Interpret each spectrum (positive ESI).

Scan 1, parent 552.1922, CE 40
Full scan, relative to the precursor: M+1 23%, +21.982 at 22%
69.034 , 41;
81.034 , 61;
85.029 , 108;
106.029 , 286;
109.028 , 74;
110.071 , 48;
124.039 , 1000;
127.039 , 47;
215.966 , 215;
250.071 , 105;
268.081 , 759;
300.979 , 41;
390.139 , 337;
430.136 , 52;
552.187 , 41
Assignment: C22H34NO15+; most likely C22H33NO15 as [M+H]+. No structure assigned. Confidence 0.86. Eluted at 284 s.
Peaks: 430.136 C18H24NO11+ | 390.139 C16H24NO10+ | 268.081 C12H14NO6+ | 250.071 C12H12NO5+ | 127.039 C6H7O3+ | 124.039 C6H6NO2+ | 109.028 C6H5O2+ | 106.029 C6H4NO+ | 85.029 C4H5O2+ | 81.034 C5H5O+ | 69.034 C4H5O+

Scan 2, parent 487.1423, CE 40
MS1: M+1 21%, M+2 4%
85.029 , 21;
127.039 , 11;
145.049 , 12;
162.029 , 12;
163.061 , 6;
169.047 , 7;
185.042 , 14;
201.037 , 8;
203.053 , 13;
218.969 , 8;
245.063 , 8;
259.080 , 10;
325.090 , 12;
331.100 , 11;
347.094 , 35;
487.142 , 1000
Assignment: C19H28NaO13+; most likely C19H28O13 as [M+Na]+. No structure assigned. Confidence 0.96. Eluted at 286 s.
Peaks: 487.142 precursor | 331.100 C12H20NaO9+ | 325.090 C13H18NaO8+ | 259.080 C9H16NaO7+ | 203.053 C6H12NaO6+ | 201.037 C6H10NaO6+ | 185.042 C6H10NaO5+ | 169.047 C6H10NaO4+ | 163.061 C6H11O5+ | 162.029 C7H7NaO3+• | 145.049 C6H9O4+ | 127.039 C6H7O3+ | 85.029 C4H5O2+

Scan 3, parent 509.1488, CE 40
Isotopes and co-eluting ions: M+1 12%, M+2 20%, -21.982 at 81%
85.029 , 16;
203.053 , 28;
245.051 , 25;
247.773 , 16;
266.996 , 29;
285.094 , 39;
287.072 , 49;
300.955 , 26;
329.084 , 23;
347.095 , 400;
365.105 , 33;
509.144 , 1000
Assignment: Tentative formulas, best first: C19H26N4NaO11+ (86% of fragment height). Eluted at 286 s.

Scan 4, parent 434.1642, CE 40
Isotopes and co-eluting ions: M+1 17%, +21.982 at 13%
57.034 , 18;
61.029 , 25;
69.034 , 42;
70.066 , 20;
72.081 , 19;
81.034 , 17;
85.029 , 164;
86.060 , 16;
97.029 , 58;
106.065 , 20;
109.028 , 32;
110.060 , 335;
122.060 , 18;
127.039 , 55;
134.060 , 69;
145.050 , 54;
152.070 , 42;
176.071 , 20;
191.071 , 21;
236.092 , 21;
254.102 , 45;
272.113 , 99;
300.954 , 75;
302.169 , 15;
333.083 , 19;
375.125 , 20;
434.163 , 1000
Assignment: Mass differences fit C6H10O5 to 272.113, C6H12O6 to 254.102, C12H20O10 to 110.060. By mass alone: 110.060 C6H8NO+, 106.065 C7H8N+, 97.029 C5H5O2+, 85.029 C4H5O2+, 72.081 C4H10N+, 70.066 C4H8N+, 69.034 C4H5O+, 61.029 C2H5O2+, 57.034 C3H5O+. Tentative formulas, best first: C18H28NO11+ (91% of fragment height). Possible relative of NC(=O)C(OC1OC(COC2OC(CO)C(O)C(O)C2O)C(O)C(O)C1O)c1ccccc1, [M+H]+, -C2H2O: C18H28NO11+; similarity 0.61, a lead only. Eluted at 286 s.

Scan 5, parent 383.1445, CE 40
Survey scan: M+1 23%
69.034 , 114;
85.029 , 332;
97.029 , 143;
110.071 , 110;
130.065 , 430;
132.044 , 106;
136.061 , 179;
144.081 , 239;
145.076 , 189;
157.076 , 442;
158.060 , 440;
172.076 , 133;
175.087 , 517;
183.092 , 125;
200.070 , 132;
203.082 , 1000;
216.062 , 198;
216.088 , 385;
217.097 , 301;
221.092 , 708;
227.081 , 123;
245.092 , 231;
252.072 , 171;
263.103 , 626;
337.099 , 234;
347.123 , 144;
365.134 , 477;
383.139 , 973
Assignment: Mass differences fit H2O to 365.134, 2 H2O to 347.123, C6H10O5 to 221.092, C6H12O6 to 203.082. Tentative formulas, best first: C17H23N2O8+ (92% of fragment height). The first would be C17H22N2O8 as [M+H]+. Under C17H23N2O8+: peaks explained: 365.134 C17H21N2O7+, 347.123 C17H19N2O6+, 263.103 C13H15N2O4+, 252.072 C8H14NO8+, 245.092 C13H13N2O3+, 221.092 C11H13N2O3+, 217.097 C12H13N2O2+, 216.088 C9H14NO5+, 203.082 C11H11N2O2+, 200.070 C12H10NO2+, 183.092 C12H11N2+, 175.087 C10H11N2O+, 172.076 C11H10NO+, 158.060 C10H8NO+, 157.076 C10H9N2+, 145.076 C9H9N2+, 144.081 C10H10N+, 136.061 C4H10NO4+, 132.044 C8H6NO+, 130.065 C9H8N+, 97.029 C5H5O2+, 85.029 C4H5O2+, 69.034 C4H5O+. Eluted at 286 s.

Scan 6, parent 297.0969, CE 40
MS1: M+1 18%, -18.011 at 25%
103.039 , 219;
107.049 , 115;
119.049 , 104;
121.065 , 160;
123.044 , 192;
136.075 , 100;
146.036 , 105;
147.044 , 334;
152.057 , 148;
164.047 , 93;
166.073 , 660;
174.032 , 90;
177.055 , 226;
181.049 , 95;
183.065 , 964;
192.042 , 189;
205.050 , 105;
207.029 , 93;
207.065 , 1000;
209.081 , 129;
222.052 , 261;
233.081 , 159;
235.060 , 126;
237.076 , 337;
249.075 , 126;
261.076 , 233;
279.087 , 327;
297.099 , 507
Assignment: Ion formula probably C14H17O7+. Confidence 0.81. Eluted at 286 s.
Peaks: 297.099 precursor | 279.087 C14H15O6+ | 261.076 C14H13O5+ | 249.075 C13H13O5+ | 237.076 C12H13O5+ | 235.060 C12H11O5+ | 233.081 C13H13O4+ | 222.052 C11H10O5+• | 209.081 C11H13O4+ | 207.065 C11H11O4+ | 207.029 C10H7O5+ | 205.050 C11H9O4+ | 192.042 C10H8O4+• | 183.065 C9H11O4+ | 181.049 C9H9O4+ | 177.055 C10H9O3+ | 147.044 C9H7O2+ | 146.036 C9H6O2+• | 123.044 C7H7O2+ | 121.065 C8H9O+ | 119.049 C8H7O+ | 107.049 C7H7O+ | 103.039 C4H7O3+

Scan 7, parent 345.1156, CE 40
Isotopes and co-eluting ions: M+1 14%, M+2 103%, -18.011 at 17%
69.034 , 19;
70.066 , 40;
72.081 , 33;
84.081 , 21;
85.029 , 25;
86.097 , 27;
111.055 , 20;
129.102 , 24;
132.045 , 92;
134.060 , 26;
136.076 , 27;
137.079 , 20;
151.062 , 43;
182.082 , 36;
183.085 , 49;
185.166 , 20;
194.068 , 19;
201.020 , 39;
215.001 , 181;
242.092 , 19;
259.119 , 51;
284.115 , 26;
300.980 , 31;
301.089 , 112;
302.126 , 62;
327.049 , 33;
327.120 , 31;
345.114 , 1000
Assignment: By mass alone: 151.062 C6H7N4O+, 111.055 C5H7N2O+, 86.097 C5H12N+, 85.029 C4H5O2+, 84.081 C5H10N+, 72.081 C4H10N+, 70.066 C4H8N+, 69.034 C4H5O+. Commonly read as 70.066 (proline immonium), though other structures fit. Eluted at 287 s.

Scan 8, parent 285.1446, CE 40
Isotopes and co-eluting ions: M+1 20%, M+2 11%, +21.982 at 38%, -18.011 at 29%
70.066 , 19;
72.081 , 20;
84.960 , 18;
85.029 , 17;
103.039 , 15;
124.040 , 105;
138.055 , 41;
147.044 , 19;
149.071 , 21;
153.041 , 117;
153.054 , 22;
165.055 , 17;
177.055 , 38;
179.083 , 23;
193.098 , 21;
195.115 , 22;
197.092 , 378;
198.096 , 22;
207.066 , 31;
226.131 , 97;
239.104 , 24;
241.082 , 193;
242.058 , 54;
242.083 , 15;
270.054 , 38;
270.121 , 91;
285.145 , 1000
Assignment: Likely Palythene, CC=CNC1=C(OC)C(=NCC(=O)O)CC(O)(CO)C1 (C13H20N2O5, [M+H]+). Confidence 0.77. Eluted at 288 s.
Ranked candidates for C13H20N2O5 [M+H]+: Palythene, CC=CNC1=C(OC)C(=NCC(=O)O)CC(O)(CO)C1 77% | other 23%
Peaks: 285.145 precursor | 270.121 C12H18N2O5+• | 241.082 C10H13N2O5+ | 239.104 C11H15N2O4+ | 226.131 C11H18N2O3+• | 207.066 C11H11O4+ | 197.092 C9H13N2O3+ | 193.098 C10H13N2O2+ | 177.055 C10H9O3+ | 165.055 C9H9O3+ | 153.054 C8H9O3+ | 149.071 C8H9N2O+ | 147.044 C9H7O2+ | 138.055 C7H8NO2+ | 124.040 C6H6NO2+ | 103.039 C4H7O3+ | 85.029 C4H5O2+ | 72.081 C4H10N+ | 70.066 C4H8N+

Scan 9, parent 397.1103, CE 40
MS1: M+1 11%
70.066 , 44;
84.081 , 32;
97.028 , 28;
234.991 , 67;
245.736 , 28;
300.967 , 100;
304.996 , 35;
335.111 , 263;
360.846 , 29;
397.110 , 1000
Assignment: By mass alone: 84.081 C5H10N+, 70.066 C4H8N+. Commonly read as 70.066 (proline immonium), though other structures fit. Eluted at 289 s.

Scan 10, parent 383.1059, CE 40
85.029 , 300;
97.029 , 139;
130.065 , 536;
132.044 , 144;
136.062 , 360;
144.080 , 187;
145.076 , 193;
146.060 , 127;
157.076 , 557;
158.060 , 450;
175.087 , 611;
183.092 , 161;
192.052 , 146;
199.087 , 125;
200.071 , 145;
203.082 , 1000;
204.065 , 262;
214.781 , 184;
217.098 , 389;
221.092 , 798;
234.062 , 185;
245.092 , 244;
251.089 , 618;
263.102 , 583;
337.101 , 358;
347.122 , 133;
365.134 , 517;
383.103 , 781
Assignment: Mass differences fit CH2O2 to 337.101. By mass alone: 157.076 C10H9N2+, 145.076 C9H9N2+, 130.065 C9H8N+, 97.029 C5H5O2+, 85.029 C4H5O2+. Commonly read as 130.065 (indole methylene), though other structures fit. Tentative formulas, best first: C14H20N2NaO9+ (87% of fragment height). The spectrum may be mixed. Eluted at 289 s.

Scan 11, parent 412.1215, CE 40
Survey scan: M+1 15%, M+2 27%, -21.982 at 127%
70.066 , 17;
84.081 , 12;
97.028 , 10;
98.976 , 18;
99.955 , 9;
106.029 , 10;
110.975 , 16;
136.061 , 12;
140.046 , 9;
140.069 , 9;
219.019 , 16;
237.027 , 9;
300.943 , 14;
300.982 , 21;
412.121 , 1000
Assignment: Ion formula C16H23NNaO10+; adduct and structure open. Another ion of the same compound would help confirm this. Eluted at 290 s.

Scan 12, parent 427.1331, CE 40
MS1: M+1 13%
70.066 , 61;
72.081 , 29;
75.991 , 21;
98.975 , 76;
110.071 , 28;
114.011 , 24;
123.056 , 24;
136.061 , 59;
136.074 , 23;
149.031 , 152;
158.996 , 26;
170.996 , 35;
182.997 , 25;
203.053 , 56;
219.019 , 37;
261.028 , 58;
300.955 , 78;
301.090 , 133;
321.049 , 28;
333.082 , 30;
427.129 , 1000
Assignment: By mass alone: 123.056 C6H7N2O+, 110.071 C5H8N3+, 72.081 C4H10N+, 70.066 C4H8N+. Commonly read as 110.071 (histidine immonium), 70.066 (proline immonium), though other structures fit. Eluted at 290 s.

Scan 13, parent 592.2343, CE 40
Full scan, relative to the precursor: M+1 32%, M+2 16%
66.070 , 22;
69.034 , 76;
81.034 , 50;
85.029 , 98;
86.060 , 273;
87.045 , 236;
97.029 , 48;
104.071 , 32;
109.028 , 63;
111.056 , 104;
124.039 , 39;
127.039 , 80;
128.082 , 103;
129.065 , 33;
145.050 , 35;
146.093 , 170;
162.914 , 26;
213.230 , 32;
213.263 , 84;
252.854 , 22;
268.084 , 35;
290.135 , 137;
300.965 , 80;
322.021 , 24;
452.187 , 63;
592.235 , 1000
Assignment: C24H38N3O14+; most likely C24H37N3O14 as [M+H]+. No structure assigned. Confidence 0.89. Eluted at 291 s.
Peaks: 592.235 precursor | 322.021 C13H8NO9+ | 290.135 C11H20N3O6+ | 268.084 C12H14NO6+ | 146.093 C5H12N3O2+ | 145.050 C6H9O4+ | 129.065 C5H9N2O2+ | 128.082 C5H10N3O+ | 127.039 C6H7O3+ | 124.039 C6H6NO2+ | 111.056 C5H7N2O+ | 109.028 C6H5O2+ | 104.071 C4H10NO2+ | 97.029 C5H5O2+ | 87.045 C4H7O2+ | 86.060 C4H8NO+ | 85.029 C4H5O2+ | 81.034 C5H5O+ | 69.034 C4H5O+

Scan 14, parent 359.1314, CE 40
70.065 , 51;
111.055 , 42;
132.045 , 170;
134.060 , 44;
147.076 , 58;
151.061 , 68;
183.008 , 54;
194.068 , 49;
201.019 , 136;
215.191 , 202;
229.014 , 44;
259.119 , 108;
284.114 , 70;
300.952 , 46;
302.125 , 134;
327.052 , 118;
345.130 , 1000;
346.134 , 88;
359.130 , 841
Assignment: By mass alone: 147.076 C5H11N2O3+, 70.065 C4H8N+. The spectrum may be mixed. Eluted at 292 s.

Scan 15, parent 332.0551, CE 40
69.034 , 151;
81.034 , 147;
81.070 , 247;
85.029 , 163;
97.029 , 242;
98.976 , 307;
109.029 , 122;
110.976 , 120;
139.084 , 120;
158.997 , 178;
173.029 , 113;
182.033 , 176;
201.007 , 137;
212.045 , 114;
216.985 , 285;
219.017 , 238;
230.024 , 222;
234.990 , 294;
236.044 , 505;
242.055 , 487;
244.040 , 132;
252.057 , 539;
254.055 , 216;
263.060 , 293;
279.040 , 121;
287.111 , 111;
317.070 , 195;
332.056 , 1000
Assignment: By mass alone: 109.029 C6H5O2+, 97.029 C5H5O2+, 85.029 C4H5O2+, 81.070 C6H9+, 81.034 C5H5O+, 69.034 C4H5O+. Eluted at 292 s.

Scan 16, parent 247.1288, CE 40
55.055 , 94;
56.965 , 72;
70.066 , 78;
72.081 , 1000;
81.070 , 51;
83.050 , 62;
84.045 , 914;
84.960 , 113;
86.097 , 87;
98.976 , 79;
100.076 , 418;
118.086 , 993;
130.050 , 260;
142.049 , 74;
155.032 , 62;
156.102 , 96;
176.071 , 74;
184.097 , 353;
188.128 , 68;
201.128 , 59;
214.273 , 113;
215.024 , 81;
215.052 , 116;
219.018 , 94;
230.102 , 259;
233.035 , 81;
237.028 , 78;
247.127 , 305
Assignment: [M+H]+ of C10H18N2O5; best candidate, uncertain: gamma-glutamylvaline, CC(C)C(NC(=O)CCC(N)C(=O)O)C(=O)O. Class: Carboxylic acids and derivatives. Confidence 0.67. The spectrum may be mixed. Eluted at 293 s.
Ranked candidates for C10H18N2O5 [M+H]+: gamma-glutamylvaline, CC(C)C(NC(=O)CCC(N)C(=O)O)C(=O)O 67% | 2-amino-5-[[(1S)-1-carboxybutyl]amino]-5-oxopentanoic acid, CCCC(NC(=O)CCC(N)C(=O)O)C(=O)O 4% | other 29%
Peaks: 247.127 precursor | 230.102 C10H16NO5+ | 188.128 C9H18NO3+ | 184.097 C9H14NO3+ | 176.071 C10H10NO2+ | 156.102 C8H14NO2+ | 142.049 C6H8NO3+ | 130.050 C5H8NO3+ | 118.086 C5H12NO2+ | 100.076 C5H10NO+ | 86.097 C5H12N+ | 84.045 C4H6NO+ | 83.050 C5H7O+ | 81.070 C6H9+ | 72.081 C4H10N+ | 70.066 C4H8N+ | 55.055 C4H7+

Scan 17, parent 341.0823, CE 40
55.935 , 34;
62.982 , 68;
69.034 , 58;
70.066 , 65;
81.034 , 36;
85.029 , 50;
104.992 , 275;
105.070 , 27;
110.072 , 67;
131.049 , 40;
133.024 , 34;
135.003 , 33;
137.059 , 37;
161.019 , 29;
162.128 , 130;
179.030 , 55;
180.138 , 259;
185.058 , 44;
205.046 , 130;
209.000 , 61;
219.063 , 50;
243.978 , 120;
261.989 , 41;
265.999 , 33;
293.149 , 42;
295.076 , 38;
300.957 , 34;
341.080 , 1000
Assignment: By mass alone: 110.072 C5H8N3+, 105.070 C8H9+, 85.029 C4H5O2+, 81.034 C5H5O+, 70.066 C4H8N+, 69.034 C4H5O+. Commonly read as 110.072 (histidine immonium), 70.066 (proline immonium), though other structures fit. The spectrum may be mixed. Eluted at 293 s.

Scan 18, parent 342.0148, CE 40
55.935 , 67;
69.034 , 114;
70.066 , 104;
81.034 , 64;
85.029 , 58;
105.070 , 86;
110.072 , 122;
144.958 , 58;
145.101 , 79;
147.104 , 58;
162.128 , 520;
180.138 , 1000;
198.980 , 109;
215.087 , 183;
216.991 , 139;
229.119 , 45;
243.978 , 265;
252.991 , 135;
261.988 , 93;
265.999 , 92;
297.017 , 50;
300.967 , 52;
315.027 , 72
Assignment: By mass alone: 110.072 C5H8N3+, 105.070 C8H9+, 85.029 C4H5O2+, 81.034 C5H5O+, 70.066 C4H8N+, 69.034 C4H5O+. The spectrum may be mixed. Eluted at 293 s.

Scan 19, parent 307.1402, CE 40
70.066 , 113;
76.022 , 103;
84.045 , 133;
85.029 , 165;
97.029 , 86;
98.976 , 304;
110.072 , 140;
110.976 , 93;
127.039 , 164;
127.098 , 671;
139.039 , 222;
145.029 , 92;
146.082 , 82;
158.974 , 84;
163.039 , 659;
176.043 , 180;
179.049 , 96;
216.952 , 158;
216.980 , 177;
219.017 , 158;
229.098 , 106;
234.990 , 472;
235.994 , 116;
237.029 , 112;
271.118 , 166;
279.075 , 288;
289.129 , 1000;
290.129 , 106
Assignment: Mass differences fit H2O to 289.129. Tentative formulas, best first: C14H19N4O4+ (54% of fragment height). The first would be C14H18N4O4 as [M+H]+. Under C14H19N4O4+: fragments: 289.129 C14H17N4O3+, 229.098 C13H13N2O2+, 163.039 C9H7O3+, 146.082 C6H12NO3+, 145.029 C9H5O2+, 139.039 C7H7O3+, 127.098 C5H11N4+, 127.039 C6H7O3+, 110.072 C5H8N3+, 97.029 C5H5O2+, 85.029 C4H5O2+, 84.045 C4H6NO+, 70.066 C4H8N+. The spectrum may be mixed. Eluted at 294 s.

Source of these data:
Species: Triticum aestivum
Mass spectrometer: Thermo Q Exactive HF-X Orbitrap
Method: positive polarity, C18
Extract: 80% methanol
Material: grain
Strain: Zhoumai 22
Run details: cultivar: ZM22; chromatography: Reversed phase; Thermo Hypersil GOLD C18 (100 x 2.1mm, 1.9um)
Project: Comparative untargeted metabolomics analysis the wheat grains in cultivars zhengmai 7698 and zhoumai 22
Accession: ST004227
